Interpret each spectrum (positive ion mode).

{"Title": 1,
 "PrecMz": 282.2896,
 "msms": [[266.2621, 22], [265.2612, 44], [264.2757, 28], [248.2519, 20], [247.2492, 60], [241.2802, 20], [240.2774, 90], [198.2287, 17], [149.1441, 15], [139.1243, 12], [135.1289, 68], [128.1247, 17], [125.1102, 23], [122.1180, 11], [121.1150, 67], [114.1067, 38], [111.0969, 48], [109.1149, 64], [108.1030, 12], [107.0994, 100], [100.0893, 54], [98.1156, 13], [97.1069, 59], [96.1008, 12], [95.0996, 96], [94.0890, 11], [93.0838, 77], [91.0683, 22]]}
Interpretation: Precursor loses NH3 to 265.2612, H2O to 264.2757, H2O + NH3 to 247.2492, C2H2O to 240.2774. Elutes at 322 s.

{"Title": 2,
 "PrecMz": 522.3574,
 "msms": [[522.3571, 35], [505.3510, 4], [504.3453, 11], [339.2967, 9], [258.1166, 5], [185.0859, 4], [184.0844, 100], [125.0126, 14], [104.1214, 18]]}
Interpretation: Composition C26H53NO7P+; not identified further. A better scan would help confirm this. Estimated probability 0.91. Elutes at 226 s.
Peaks:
504.3453: C26H51NO6P+
522.3571: precursor

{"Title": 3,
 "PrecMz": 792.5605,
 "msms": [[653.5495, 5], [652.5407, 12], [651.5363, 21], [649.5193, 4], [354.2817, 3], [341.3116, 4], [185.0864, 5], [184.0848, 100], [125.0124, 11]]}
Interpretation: Tentative composition C45H79NO8P+. Estimated probability 0.61. Elutes at 360 s.
Peaks:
651.5363: C43H71O4+
652.5407: C39H75NO4P+

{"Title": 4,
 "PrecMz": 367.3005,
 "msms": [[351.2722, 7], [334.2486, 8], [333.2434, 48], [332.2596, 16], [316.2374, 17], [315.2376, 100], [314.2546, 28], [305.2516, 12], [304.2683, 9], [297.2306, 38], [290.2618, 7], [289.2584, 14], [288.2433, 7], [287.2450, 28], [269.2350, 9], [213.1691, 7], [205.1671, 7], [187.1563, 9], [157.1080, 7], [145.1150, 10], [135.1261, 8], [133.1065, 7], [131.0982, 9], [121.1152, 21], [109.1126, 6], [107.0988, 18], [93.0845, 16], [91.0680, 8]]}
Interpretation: Precursor loses H2O + NH3 to 332.2596. Elutes at 151 s.

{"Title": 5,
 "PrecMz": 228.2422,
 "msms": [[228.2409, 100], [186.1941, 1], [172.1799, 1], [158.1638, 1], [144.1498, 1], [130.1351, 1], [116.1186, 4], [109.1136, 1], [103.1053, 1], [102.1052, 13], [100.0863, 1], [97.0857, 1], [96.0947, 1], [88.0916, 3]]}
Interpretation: No annotation. Elutes at 249 s.

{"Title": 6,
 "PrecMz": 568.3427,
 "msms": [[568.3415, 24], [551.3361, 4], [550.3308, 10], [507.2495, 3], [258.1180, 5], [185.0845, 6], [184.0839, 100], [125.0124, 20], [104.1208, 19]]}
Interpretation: Composition C30H51NO7P+; not identified further. A better scan would help confirm this. Some main peaks are unassigned, so the spectrum may be mixed. Elutes at 201 s.

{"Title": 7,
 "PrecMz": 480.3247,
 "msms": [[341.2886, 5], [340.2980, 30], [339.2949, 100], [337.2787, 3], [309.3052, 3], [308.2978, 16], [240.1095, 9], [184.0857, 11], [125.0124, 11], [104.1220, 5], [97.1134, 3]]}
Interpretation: Formula candidates: C27H47NO4P+ (score 0.69, explains 84%). The first would be C27H46NO4P as [M+H]+. Assuming C27H47NO4P+: peaks explained: 341.2886 C24H37O+, 308.2978 C20H38NO+. Elutes at 230 s.

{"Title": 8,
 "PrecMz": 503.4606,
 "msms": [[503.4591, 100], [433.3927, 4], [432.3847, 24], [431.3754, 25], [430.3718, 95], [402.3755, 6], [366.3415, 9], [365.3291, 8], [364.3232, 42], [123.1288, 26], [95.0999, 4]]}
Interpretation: Formula candidates: C32H59N2O2+ (score 0.26, explains 76%). Elutes at 447 s.

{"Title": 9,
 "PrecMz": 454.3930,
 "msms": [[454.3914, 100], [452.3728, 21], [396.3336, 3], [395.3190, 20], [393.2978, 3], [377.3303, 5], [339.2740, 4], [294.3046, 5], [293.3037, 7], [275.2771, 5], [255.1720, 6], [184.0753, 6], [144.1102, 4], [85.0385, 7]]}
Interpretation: Precursor loses C3H9N to 395.3190. Elutes at 366 s.

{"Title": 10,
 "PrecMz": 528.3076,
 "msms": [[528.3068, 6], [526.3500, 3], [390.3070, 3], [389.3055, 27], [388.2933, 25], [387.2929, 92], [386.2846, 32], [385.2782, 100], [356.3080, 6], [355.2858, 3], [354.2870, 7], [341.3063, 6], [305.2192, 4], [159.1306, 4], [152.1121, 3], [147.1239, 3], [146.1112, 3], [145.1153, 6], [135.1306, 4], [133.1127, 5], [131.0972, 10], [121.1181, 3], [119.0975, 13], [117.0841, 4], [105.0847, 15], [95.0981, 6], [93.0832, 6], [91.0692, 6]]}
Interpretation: Tentatively the lipid LPE 22:5 (C27H46NO7P, [M+H]+). A better scan would help confirm this. Estimated probability 0.70. Elutes at 209 s.
Peaks:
341.3063: C21H41O3+
385.2782: C25H37O3+
386.2846: C21H41NO3P+
387.2929: C25H39O3+
389.3055: C25H41O3+
528.3068: precursor

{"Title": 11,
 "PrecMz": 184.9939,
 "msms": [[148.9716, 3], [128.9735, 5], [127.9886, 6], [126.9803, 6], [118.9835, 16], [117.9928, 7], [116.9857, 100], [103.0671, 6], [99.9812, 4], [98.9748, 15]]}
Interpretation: Likely inorganic or metal-containing ion. Estimated probability 0.80. Elutes at 601 s.

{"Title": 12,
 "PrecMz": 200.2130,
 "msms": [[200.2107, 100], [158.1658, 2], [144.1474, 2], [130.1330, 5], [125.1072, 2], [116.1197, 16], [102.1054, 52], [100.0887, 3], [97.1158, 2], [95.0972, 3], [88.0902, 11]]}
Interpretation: No annotation. Elutes at 198 s.

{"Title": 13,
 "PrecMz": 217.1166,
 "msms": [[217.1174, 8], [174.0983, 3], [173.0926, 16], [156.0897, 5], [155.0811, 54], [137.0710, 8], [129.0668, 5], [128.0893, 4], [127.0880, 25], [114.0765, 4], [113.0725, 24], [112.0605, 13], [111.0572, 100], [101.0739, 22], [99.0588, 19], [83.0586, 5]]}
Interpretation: Unknown. Elutes at 102 s.

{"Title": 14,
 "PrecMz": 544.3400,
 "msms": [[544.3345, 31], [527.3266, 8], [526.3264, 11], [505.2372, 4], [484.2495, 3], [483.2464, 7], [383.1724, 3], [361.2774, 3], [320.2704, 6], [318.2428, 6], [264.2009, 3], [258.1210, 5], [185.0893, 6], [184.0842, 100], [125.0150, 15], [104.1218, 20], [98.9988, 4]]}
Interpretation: Probably LPC 20:4, C28H50NO7P, as [M+H]+. A better scan would help confirm this. Estimated probability 0.74. Elutes at 203 s.
Peaks:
318.2428: C20H32NO2+
526.3264: C28H49NO6P+
544.3345: precursor

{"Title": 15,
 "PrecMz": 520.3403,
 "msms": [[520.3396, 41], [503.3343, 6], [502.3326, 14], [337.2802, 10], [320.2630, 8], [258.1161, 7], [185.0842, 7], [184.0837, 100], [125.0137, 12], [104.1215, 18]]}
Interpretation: Tentative composition C26H51NO7P+. A better scan would help confirm this. Some main peaks are unassigned, so the spectrum may be mixed. Elutes at 202 s.

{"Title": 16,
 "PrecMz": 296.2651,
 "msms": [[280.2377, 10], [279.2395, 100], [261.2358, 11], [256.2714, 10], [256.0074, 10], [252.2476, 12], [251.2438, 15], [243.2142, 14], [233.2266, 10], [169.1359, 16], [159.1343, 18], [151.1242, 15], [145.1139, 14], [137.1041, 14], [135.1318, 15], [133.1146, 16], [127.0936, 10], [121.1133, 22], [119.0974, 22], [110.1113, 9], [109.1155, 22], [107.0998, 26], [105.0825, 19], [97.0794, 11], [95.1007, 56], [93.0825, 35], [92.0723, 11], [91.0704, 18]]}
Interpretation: Precursor loses NH3 to 279.2395, CH3NO to 251.2438. Elutes at 210 s.

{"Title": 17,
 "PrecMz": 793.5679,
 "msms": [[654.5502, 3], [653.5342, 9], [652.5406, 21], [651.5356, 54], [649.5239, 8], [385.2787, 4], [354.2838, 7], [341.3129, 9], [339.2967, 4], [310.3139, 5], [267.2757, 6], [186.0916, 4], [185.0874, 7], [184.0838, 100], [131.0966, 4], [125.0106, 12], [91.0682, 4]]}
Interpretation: Tentative composition C45H79NO8P+. What was isolated is the M+1 isotope of that ion. Elutes at 479 s.

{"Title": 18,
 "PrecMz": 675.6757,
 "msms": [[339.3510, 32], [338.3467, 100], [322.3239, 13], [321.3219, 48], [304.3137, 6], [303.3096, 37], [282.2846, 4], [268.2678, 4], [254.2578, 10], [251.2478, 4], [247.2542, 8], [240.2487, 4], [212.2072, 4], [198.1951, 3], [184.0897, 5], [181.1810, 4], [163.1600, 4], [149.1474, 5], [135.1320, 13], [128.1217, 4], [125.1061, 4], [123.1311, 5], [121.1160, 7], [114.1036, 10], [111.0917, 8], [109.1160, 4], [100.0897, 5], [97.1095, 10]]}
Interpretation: Tentative composition C44H87N2O2+. A better scan would help confirm this. Some main peaks are unassigned, so the spectrum may be mixed. Elutes at 434 s.

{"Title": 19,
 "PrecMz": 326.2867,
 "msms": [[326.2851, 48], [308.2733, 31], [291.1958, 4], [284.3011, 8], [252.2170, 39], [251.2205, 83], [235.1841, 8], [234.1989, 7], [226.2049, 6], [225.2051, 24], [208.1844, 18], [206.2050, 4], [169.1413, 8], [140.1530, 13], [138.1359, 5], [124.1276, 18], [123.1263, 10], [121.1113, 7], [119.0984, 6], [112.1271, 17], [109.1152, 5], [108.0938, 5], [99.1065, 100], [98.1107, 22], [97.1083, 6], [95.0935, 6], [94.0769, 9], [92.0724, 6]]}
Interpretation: Precursor loses H2O to 308.2733. Elutes at 104 s.

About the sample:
Source: Mus musculus
Acquired on: micrOTOF-Q II
Study design: Hearts of C3H/HeJ mice infected with Trypanosoma cruzi were extracted into aqueous and organic fractions and profiled by LC-MS to study determinants of Chagas disease progression. Samples cover different infection durations and extract types, plus QC, blanks and check mixes.
Preparation in this study: Heart tissue extracted into aqueous and organic phases; analysed by LC-MS on a micrOTOF-Q II.
Treatment: infected with Trypanosoma cruzi
Extract: organic
Strain: C3H/HeJ
Material: heart tissue
Data set: Determinants of Chagas disease progression
